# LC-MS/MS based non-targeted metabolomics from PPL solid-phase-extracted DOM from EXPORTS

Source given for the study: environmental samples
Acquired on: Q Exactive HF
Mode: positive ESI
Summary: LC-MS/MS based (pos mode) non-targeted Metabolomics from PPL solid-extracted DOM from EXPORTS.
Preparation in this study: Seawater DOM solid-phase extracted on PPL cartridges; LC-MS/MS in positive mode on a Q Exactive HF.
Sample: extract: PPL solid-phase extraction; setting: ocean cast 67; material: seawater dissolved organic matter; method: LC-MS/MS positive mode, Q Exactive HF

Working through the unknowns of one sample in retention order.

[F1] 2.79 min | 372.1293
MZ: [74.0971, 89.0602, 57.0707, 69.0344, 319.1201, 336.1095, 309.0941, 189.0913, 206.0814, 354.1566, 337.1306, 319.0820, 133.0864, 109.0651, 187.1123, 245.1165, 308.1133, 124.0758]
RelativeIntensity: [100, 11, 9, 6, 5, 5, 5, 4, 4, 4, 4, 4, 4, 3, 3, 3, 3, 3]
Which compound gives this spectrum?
Best ion formula, uncertain: C16H22NO9+. (p = 0.60)

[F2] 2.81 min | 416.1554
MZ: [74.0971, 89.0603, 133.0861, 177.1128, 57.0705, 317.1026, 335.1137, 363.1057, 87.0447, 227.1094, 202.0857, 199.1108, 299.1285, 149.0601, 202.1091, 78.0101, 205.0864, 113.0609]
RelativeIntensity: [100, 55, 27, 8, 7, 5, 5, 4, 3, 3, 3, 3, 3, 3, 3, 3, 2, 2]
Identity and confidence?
Fragments: 133.0861 C6H13O3+, 89.0603 C4H9O2+. Best ion formula, uncertain: C18H26NO10+. (p = 0.89)

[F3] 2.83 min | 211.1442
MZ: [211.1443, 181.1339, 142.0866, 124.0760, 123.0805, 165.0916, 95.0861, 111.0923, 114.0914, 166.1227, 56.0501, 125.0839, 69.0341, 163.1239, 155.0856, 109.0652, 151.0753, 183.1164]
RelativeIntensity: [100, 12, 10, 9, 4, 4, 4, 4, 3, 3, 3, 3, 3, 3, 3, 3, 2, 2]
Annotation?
Neutral losses: CH2O to 181.1339, CH3NO to 166.1227. Peaks explained: 181.1339 C10H17N2O+, 142.0866 C7H12NO2+. Best ion formula, uncertain: C11H19N2O2+. (p = 0.82)

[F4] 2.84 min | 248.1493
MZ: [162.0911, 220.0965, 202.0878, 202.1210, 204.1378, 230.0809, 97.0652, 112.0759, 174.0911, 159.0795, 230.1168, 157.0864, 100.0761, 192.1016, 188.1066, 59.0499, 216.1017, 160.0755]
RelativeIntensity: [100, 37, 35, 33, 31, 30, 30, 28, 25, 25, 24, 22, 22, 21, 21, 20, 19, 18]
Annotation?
Neutral losses: C3H9NO2 to 157.0864. Best ion formula, uncertain: C11H22NO5+. A better scan would help confirm this.

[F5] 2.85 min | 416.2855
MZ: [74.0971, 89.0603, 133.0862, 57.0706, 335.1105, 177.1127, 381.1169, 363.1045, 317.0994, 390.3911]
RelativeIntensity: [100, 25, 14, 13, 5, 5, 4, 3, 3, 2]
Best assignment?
Best ion formula, uncertain: C18H42NO9+. (p = 0.50)

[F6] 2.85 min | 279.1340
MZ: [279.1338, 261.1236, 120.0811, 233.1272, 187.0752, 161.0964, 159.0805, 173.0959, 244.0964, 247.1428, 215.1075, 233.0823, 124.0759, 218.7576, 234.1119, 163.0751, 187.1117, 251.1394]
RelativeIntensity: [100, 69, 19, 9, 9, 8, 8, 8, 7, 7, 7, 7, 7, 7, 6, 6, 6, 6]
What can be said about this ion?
Neutral losses: H2O to 261.1236. Best ion formula, uncertain: C14H19N2O4+. (p = 0.82)

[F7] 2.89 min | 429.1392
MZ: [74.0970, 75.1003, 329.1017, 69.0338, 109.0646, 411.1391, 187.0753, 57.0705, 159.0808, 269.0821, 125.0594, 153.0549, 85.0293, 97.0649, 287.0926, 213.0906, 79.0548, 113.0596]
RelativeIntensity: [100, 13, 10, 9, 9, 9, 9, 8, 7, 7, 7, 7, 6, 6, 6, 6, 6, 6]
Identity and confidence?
Best ion formula, uncertain: C19H25O11+. Another ion of the same compound would help confirm this. Some main peaks are unassigned, so the spectrum may be mixed.

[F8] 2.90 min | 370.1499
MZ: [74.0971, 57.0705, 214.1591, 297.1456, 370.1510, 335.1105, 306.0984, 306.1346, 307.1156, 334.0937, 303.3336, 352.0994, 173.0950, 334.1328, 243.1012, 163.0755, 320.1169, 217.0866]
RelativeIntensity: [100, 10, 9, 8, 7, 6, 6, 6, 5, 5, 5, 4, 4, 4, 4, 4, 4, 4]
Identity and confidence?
Best ion formula, uncertain: C17H24NO8+. (p = 0.81)

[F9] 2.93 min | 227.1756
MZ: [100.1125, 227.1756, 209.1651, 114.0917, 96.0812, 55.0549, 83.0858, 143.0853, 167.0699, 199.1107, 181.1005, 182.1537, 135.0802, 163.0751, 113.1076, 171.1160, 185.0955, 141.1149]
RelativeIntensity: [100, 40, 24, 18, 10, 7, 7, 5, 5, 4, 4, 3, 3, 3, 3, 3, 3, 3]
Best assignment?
Neutral losses: H2O to 209.1651. C12H23N2O2+; most likely C12H22N2O2 as [M+H]+. No structure assigned. (p = 0.72)

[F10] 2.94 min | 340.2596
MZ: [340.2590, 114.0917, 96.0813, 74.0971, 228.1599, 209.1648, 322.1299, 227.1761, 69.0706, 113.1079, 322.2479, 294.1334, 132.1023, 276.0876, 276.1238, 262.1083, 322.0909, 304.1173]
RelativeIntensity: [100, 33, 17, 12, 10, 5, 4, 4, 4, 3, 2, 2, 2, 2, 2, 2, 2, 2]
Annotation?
Best ion formula, uncertain: C18H34N3O3+. (p = 0.79).
Chance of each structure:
6-[6-(6-aminohexanoylamino)hexanoylamino]hexanoic acid, NCCCCCC(=O)NCCCCCC(=O)NCCCCCC(=O)O as [M+H-H2O]+, p=0.18
O=C1CCCCCNC(=O)CCCCCNC(=O)CCCCCN1 as [M+H]+, p=0.16
something else, p=0.66

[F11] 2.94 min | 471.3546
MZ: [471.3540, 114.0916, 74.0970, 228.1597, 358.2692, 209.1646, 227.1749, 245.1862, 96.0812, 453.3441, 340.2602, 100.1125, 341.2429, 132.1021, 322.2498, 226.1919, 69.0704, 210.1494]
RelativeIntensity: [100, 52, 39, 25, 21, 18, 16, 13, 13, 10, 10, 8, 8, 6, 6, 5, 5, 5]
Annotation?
Assigned ions: 228.1597 C12H22NO3+, 209.1646 C12H21N2O+, 114.0916 C6H12NO+, 74.0970 C4H12N+. [M+H]+ of C24H46N4O5, probably NCCCCCC(=O)NCCCCCC(=O)NCCCCCC(=O)NCCCCCC(=O)O. Class: Fatty Acyls. (p = 0.75).
Chance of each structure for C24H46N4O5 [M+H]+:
NCCCCCC(=O)NCCCCCC(=O)NCCCCCC(=O)NCCCCCC(=O)O, p=0.75
something else, p=0.25

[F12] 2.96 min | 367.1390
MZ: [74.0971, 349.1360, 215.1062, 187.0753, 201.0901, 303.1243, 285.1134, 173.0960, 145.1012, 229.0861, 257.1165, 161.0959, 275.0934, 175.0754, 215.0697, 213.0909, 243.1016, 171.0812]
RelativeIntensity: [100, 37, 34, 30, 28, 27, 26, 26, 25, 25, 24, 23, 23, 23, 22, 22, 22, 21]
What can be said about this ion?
Neutral losses: CH2O2 + H2O to 303.1243, C6H12O6 to 187.0753. C18H23O8+; most likely C18H22O8 as [M+H]+. No structure assigned. (p = 0.95)

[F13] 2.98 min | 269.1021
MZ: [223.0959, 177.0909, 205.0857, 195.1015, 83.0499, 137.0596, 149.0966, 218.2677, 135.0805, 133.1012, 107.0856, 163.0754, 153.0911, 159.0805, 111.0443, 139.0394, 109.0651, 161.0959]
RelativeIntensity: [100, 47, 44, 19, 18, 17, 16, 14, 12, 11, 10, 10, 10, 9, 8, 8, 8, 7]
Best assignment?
Neutral losses: CH2O2 + H2O to 205.0857, C2H2O3 to 195.1015, C5H8O4 to 137.0596. C13H17O6+; most likely C13H16O6 as [M+H]+. No structure assigned. (p = 0.85)

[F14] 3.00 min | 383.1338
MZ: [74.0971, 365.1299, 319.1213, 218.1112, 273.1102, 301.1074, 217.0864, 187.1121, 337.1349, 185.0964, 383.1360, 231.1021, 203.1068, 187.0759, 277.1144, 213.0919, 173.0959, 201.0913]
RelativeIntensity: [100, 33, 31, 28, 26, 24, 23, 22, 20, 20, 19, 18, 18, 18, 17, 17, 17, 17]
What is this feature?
C18H23O9+; most likely C18H22O9 as [M+H]+. No structure assigned. (p = 0.90)

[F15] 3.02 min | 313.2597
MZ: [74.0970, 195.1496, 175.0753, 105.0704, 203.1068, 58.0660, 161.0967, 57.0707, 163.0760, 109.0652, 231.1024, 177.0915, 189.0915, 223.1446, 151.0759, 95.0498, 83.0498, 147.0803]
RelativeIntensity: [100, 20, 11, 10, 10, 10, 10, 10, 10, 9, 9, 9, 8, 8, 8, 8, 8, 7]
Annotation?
Fragments with one fitting formula: 109.0652 C7H9O+, 105.0704 C8H9+, 95.0498 C6H7O+, 83.0498 C5H7O+, 74.0970 C4H12N+. Candidate ion formulas, none certain: C16H33N4O2+, score 0.24.

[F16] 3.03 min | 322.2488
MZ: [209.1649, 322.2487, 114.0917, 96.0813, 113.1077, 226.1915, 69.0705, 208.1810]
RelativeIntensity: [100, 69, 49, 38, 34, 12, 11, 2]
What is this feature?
Best ion formula, uncertain: C18H32N3O2+. (p = 0.83)

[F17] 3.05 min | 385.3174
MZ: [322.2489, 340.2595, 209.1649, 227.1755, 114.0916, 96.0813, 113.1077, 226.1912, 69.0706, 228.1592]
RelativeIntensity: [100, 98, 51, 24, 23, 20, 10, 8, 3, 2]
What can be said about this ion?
Neutral losses: C2H7N to 340.2595. Fragments with one fitting formula: 114.0916 C6H12NO+, 113.1077 C6H13N2+, 96.0813 C6H10N+.

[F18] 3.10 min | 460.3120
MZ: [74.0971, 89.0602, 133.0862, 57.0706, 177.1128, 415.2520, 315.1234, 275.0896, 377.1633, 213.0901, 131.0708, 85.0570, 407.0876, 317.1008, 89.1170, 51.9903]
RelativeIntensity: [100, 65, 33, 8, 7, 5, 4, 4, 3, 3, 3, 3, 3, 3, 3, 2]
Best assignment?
Main product ions: 177.1128 C8H17O4+, 133.0862 C6H13O3+, 89.0602 C4H9O2+, 57.0706 C4H9+. Best ion formula, uncertain: C20H46NO10+. (p = 0.57)

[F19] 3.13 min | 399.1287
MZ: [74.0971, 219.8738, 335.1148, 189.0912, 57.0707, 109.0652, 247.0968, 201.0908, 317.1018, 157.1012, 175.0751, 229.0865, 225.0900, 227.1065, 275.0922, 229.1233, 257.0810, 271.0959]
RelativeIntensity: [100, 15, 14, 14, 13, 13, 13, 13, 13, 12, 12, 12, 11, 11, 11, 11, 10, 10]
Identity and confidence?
Neutral losses: CH2O2 + H2O to 335.1148. Best ion formula, uncertain: C18H23O10+. A better scan would help confirm this.

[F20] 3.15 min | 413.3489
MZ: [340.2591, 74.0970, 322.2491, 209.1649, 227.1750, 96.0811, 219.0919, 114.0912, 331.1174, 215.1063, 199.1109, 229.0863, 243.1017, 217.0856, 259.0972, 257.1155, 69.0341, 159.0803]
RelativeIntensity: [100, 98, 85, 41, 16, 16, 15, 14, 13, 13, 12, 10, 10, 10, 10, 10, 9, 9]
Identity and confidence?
Ion formula C22H45N4O3+; adduct and structure open. A better scan would help confirm this.

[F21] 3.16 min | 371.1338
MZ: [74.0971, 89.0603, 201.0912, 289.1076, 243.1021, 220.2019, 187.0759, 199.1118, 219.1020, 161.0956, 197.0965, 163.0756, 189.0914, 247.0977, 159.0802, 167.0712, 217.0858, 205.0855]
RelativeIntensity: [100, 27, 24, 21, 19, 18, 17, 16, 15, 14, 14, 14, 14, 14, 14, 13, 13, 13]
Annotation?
Assigned ions: 289.1076 C16H17O5+, 243.1021 C15H15O3+, 201.0912 C13H13O2+, 199.1118 C14H15O+, 187.0759 C12H11O2+, 89.0603 C4H9O2+. C17H23O9+; most likely C17H22O9 as [M+H]+. No structure assigned. (p = 0.77)

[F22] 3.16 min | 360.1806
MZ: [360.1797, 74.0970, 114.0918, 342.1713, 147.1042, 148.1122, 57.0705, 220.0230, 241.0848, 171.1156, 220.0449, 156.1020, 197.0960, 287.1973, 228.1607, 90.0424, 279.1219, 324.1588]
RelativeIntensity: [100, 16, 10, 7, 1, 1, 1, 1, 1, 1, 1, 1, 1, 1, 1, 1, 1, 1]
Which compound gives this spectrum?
Neutral losses: H2O to 342.1713. Fragments with one fitting formula: 156.1020 C8H14NO2+, 148.1122 C10H14N+, 114.0918 C6H12NO+, 74.0970 C4H12N+, 57.0705 C4H9+. Candidate ion formulas, none certain: C20H26NO5+, score 0.96. If right, neutral C20H25NO5, [M+H]+.

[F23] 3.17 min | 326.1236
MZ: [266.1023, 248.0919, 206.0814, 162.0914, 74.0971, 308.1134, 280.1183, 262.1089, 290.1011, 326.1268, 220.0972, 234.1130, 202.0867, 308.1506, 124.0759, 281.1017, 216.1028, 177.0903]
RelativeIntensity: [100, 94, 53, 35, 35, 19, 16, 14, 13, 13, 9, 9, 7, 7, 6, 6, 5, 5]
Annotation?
Neutral losses: H2O to 308.1134, CH2O2 to 280.1183, C2H4O2 to 266.1023, CH2O2 + H2O to 262.1089. Main product ions: 266.1023 C13H16NO5+, 248.0919 C13H14NO4+, 206.0814 C11H12NO3+, 162.0914 C10H12NO+. C15H20NO7+; most likely C15H19NO7 as [M+H]+. No structure assigned. (p = 0.85)

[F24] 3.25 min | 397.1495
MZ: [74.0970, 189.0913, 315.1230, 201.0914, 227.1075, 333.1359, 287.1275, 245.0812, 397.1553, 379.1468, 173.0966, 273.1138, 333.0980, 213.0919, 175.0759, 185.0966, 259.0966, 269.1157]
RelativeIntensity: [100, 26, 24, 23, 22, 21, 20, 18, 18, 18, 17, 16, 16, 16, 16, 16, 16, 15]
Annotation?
C19H25O9+; most likely C19H24O9 as [M+H]+. No structure assigned. (p = 0.87)

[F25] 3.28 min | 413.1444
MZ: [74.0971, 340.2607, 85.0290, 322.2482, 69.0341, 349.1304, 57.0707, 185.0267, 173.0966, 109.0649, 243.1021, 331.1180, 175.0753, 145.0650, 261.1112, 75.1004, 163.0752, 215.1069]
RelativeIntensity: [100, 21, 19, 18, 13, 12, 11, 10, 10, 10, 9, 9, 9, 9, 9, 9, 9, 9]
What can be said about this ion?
Neutral losses: CH2O2 + H2O to 349.1304. C19H25O10+; most likely C19H24O10 as [M+H]+. No structure assigned. Some main peaks are unassigned, so the spectrum may be mixed.
